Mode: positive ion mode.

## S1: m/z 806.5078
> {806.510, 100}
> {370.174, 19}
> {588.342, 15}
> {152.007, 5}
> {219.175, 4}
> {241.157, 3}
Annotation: Tentatively CC(C)Cc1cc(Cn2c(=O)n(Cc3cc(CC(C)C)c(O)c(C(C)(C)C)c3)c(=O)n(Cc3cc(CC(C)C)c(O)c(C(C)(C)C)c3)c2=O)cc(C(C)(C)C)c1O or a related isomer (C48H69N3O6, [M+Na]+). Likely class: Benzene and substituted derivatives. Observed at 14.1 min.
Possible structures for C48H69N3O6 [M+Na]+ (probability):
  Irganox 3114, CC(C)(C)c1cc(Cn2c(=O)n(Cc3cc(C(C)(C)C)c(O)c(C(C)(C)C)c3)c(=O)n(Cc3cc(C(C)(C)C)c(O)c(C(C)(C)C)c3)c2=O)cc(C(C)(C)C)c1O (0.30)
  CC(C)Cc1cc(Cn2c(=O)n(Cc3cc(CC(C)C)c(O)c(C(C)(C)C)c3)c(=O)n(Cc3cc(CC(C)C)c(O)c(C(C)(C)C)c3)c2=O)cc(C(C)(C)C)c1O (0.03)
  something else (0.67)

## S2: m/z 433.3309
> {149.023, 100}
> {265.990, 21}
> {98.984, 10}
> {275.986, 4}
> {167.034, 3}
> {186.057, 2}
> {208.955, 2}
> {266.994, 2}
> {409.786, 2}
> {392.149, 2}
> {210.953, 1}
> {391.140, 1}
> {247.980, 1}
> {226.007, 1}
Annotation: Ion C27H45O4+, likely [M+H]+ of C27H44O4; structure open. Likely class: Benzene and substituted derivatives. Observed at 14.1 min.
Possible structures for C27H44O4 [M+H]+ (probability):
  2-O-decyl 1-O-nonyl benzene-1,2-dicarboxylate, CCCCCCCCCCOC(=O)c1ccccc1C(=O)OCCCCCCCCC (0.10)
  something else (0.90)

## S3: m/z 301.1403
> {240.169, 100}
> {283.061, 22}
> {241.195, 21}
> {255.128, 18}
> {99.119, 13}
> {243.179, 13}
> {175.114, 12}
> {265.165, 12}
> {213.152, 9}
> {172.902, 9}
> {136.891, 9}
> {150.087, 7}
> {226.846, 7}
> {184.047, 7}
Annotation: Ion formula probably C16H22NaO4+. This scan alone may not settle the call. Some main peaks are unassigned, so the spectrum may be mixed. Observed at 14.2 min.

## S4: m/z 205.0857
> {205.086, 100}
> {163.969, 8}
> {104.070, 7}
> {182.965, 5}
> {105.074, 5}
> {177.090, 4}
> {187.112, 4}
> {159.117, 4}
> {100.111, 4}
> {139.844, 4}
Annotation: Ion formula C12H13O3+; adduct and structure open. This scan alone may not settle the call. Observed at 14.2 min.

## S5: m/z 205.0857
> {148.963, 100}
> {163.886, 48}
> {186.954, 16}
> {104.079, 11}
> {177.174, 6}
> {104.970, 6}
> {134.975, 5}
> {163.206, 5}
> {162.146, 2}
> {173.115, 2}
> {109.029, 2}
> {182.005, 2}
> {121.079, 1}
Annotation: Ion formula probably C12H13O3+. This scan alone may not settle the call. Some main peaks are unassigned, so the spectrum may be mixed. Observed at 14.2 min.

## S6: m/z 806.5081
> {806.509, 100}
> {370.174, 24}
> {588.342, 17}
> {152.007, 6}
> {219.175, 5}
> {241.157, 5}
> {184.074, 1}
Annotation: Tentatively CC(C)Cc1cc(Cn2c(=O)n(Cc3cc(CC(C)C)c(O)c(C(C)(C)C)c3)c(=O)n(Cc3cc(CC(C)C)c(O)c(C(C)(C)C)c3)c2=O)cc(C(C)(C)C)c1O or a related isomer (C48H69N3O6, [M+Na]+). Likely class: Benzene and substituted derivatives. Observed at 14.2 min.
Possible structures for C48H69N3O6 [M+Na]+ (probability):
  Irganox 3114, CC(C)(C)c1cc(Cn2c(=O)n(Cc3cc(C(C)(C)C)c(O)c(C(C)(C)C)c3)c(=O)n(Cc3cc(C(C)(C)C)c(O)c(C(C)(C)C)c3)c2=O)cc(C(C)(C)C)c1O (0.30)
  CC(C)Cc1cc(Cn2c(=O)n(Cc3cc(CC(C)C)c(O)c(C(C)(C)C)c3)c(=O)n(Cc3cc(CC(C)C)c(O)c(C(C)(C)C)c3)c2=O)cc(C(C)(C)C)c1O (0.03)
  something else (0.67)

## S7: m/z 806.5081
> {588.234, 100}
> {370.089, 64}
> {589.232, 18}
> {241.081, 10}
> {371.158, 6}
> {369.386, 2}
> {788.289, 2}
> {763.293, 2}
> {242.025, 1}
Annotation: Ion formula probably C48H69N3NaO6+. This scan alone may not settle the call. Some main peaks are unassigned, so the spectrum may be mixed. Observed at 14.2 min.

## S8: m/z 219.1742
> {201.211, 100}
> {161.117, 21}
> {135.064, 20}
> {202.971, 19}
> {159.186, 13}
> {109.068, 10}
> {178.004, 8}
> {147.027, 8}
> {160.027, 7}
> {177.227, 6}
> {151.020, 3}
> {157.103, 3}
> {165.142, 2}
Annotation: Ion formula probably C15H23O+. This scan alone may not settle the call. Some main peaks are unassigned, so the spectrum may be mixed. Observed at 14.2 min.

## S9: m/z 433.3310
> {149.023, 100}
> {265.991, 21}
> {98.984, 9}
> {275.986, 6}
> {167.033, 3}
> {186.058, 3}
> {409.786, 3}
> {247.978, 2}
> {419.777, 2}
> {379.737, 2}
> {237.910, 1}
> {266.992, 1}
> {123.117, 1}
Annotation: Ion C27H45O4+, likely [M+H]+ of C27H44O4; structure open. Likely class: Benzene and substituted derivatives. Observed at 14.3 min.
Possible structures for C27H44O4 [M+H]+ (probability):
  2-O-decyl 1-O-nonyl benzene-1,2-dicarboxylate, CCCCCCCCCCOC(=O)c1ccccc1C(=O)OCCCCCCCCC (0.10)
  something else (0.90)

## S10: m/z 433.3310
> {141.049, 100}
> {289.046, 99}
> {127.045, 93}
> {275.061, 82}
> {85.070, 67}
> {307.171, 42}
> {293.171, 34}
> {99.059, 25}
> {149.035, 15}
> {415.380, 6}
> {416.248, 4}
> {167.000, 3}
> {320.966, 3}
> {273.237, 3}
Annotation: Ion formula probably C27H45O4+. This scan alone may not settle the call. Some main peaks are unassigned, so the spectrum may be mixed. Observed at 14.3 min.

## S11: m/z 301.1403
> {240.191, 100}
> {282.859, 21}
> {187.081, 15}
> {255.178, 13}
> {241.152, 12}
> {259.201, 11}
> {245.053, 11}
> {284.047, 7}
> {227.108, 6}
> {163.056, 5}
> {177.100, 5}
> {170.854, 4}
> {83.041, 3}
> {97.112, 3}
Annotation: Ion formula probably C16H22NaO4+. This scan alone may not settle the call. Some main peaks are unassigned, so the spectrum may be mixed. Observed at 14.3 min.

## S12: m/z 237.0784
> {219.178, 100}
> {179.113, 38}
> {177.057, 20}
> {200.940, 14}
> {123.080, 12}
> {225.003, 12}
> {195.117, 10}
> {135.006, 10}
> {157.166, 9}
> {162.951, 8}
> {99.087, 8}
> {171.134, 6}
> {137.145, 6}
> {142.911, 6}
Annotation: Ion formula probably C12H14ClN2O+. This scan alone may not settle the call. Some main peaks are unassigned, so the spectrum may be mixed. Observed at 14.4 min.

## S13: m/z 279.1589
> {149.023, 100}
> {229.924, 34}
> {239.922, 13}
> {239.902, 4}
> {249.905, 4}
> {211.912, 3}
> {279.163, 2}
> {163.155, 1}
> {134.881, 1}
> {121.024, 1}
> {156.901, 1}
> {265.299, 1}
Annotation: Tentatively Dibutyl phthalate, CCCCOC(=O)c1ccccc1C(=O)OCCCC or a related isomer (C16H22O4, [M+H]+). Observed at 14.4 min.
Possible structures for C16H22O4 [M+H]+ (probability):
  Dibutyl phthalate, CCCCOC(=O)c1ccccc1C(=O)OCCCC (0.69)
  something else (0.31)

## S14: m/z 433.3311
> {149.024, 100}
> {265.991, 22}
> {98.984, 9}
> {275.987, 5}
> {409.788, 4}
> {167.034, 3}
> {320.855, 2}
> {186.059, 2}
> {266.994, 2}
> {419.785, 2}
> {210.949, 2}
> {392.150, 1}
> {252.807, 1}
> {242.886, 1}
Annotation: Ion C27H45O4+, likely [M+H]+ of C27H44O4; structure open. Likely class: Benzene and substituted derivatives. Observed at 14.4 min.
Possible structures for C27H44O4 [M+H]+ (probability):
  2-O-decyl 1-O-nonyl benzene-1,2-dicarboxylate, CCCCCCCCCCOC(=O)c1ccccc1C(=O)OCCCCCCCCC (0.10)
  something else (0.90)

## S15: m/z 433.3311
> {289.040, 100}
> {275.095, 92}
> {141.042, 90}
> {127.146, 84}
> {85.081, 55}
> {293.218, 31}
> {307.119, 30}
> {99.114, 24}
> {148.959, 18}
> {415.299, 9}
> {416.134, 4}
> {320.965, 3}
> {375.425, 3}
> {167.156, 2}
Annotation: Ion formula C27H45O4+; adduct and structure open. This scan alone may not settle the call. Some main peaks are unassigned, so the spectrum may be mixed. Observed at 14.4 min.

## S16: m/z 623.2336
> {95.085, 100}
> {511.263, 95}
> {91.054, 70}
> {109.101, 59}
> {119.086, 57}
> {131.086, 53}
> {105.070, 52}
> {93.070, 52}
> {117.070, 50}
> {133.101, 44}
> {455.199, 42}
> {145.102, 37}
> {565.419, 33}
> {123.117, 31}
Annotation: Low-mass fragments fit 131.086 C10H11+, 119.086 C9H11+, 109.101 C8H13+, 95.085 C7H11+, 91.054 C7H7+. Observed at 14.4 min.

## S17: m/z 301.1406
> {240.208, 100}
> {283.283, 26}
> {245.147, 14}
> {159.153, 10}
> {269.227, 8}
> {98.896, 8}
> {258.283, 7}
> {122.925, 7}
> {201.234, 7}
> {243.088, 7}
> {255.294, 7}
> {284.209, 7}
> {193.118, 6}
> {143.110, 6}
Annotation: Ion formula C16H22NaO4+; adduct and structure open. Another ion of the same compound would help confirm this. Some main peaks are unassigned, so the spectrum may be mixed. Observed at 14.5 min.

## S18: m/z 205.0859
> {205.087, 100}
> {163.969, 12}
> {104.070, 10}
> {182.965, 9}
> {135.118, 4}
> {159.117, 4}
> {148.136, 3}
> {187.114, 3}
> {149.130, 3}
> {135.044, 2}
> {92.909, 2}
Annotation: Ion formula probably C12H13O3+. This scan alone may not settle the call. Observed at 14.5 min.

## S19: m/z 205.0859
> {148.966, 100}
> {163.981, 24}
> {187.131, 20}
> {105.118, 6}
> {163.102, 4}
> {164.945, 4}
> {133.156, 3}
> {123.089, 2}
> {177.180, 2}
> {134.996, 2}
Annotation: Ion formula probably C12H13O3+. This scan alone may not settle the call. Some main peaks are unassigned, so the spectrum may be mixed. Observed at 14.5 min.

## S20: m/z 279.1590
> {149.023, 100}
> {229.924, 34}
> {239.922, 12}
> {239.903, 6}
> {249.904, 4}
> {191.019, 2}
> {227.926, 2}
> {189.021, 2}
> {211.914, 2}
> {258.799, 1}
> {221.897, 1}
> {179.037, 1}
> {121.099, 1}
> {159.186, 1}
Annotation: Tentatively Dibutyl phthalate, CCCCOC(=O)c1ccccc1C(=O)OCCCC or a related isomer (C16H22O4, [M+H]+). Observed at 14.6 min.
Possible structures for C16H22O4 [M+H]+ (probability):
  Dibutyl phthalate, CCCCOC(=O)c1ccccc1C(=O)OCCCC (0.70)
  something else (0.30)

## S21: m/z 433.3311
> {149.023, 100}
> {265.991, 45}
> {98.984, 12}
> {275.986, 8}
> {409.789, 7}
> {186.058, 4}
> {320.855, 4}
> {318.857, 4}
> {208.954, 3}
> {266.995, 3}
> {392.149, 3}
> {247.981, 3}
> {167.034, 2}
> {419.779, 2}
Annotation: Ion C27H45O4+, likely [M+H]+ of C27H44O4; structure open. Likely class: Benzene and substituted derivatives. Observed at 14.6 min.
Possible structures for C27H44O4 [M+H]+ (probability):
  2-O-decyl 1-O-nonyl benzene-1,2-dicarboxylate, CCCCCCCCCCOC(=O)c1ccccc1C(=O)OCCCCCCCCC (0.10)
  something else (0.90)

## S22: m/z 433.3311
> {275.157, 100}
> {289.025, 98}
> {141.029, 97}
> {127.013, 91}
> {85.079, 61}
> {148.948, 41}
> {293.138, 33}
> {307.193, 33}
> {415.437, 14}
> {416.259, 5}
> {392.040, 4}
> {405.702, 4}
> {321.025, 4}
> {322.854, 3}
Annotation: Ion formula probably C27H45O4+. This scan alone may not settle the call. Some main peaks are unassigned, so the spectrum may be mixed. Observed at 14.6 min.

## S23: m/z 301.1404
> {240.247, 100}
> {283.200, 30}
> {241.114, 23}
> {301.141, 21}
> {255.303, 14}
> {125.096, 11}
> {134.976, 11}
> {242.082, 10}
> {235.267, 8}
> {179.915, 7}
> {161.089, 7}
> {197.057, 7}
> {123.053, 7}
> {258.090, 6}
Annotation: Ion formula C16H22NaO4+; adduct and structure open. Another ion of the same compound would help confirm this. Some main peaks are unassigned, so the spectrum may be mixed. Observed at 14.7 min.

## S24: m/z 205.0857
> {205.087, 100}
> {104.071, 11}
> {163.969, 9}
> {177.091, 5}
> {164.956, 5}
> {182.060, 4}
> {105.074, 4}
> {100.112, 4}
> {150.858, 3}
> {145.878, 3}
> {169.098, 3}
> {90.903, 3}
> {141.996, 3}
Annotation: Mass differences fit CO to 177.091. Ion formula probably C12H13O3+. This scan alone may not settle the call. Observed at 14.7 min.

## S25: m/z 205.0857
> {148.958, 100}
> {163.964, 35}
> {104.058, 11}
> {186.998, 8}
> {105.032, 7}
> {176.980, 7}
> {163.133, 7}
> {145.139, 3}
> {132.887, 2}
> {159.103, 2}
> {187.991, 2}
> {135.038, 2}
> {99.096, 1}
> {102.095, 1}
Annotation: Ion formula probably C12H13O3+. This scan alone may not settle the call. Some main peaks are unassigned, so the spectrum may be mixed. Observed at 14.7 min.

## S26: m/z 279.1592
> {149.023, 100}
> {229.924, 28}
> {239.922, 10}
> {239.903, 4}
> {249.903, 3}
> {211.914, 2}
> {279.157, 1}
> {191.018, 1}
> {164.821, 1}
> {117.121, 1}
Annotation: Ion C16H23O4+, likely [M+H]+ of C16H22O4; structure open. Likely class: Benzene and substituted derivatives. This scan alone may not settle the call. Observed at 14.8 min.
Possible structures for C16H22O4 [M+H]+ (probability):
  Dibutyl phthalate, CCCCOC(=O)c1ccccc1C(=O)OCCCC (0.25)
  Diisobutyl phthalate, CC(C)COC(=O)c1ccccc1C(=O)OCC(C)C (0.07)
  Octyl hydrogen phthalate, CCCCCCCCOC(=O)c1ccccc1C(=O)O (0.06)
  something else (0.62)

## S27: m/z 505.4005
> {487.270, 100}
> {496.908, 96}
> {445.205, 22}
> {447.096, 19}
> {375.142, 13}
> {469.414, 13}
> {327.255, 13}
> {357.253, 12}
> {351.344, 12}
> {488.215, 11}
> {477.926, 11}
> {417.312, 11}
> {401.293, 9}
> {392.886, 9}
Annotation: Ion formula probably C30H53N2O4+. This scan alone may not settle the call. Some main peaks are unassigned, so the spectrum may be mixed. Observed at 14.8 min.

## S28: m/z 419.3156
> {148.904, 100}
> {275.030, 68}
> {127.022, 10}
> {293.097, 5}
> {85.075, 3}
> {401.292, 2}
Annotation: Ion formula probably C26H43O4+. This scan alone may not settle the call. Some main peaks are unassigned, so the spectrum may be mixed. Observed at 14.8 min.

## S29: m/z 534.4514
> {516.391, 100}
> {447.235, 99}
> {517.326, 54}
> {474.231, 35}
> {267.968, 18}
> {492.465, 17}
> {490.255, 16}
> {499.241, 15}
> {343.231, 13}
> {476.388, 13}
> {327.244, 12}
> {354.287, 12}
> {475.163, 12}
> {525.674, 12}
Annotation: Ion formula probably C33H60NO4+. This scan alone may not settle the call. Some main peaks are unassigned, so the spectrum may be mixed. Observed at 14.9 min.

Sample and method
Mass spectrometer: LTQ Velos ETD
Run type: pooled QC
Method: LC-MS/MS lipidomics, positive mode
Title: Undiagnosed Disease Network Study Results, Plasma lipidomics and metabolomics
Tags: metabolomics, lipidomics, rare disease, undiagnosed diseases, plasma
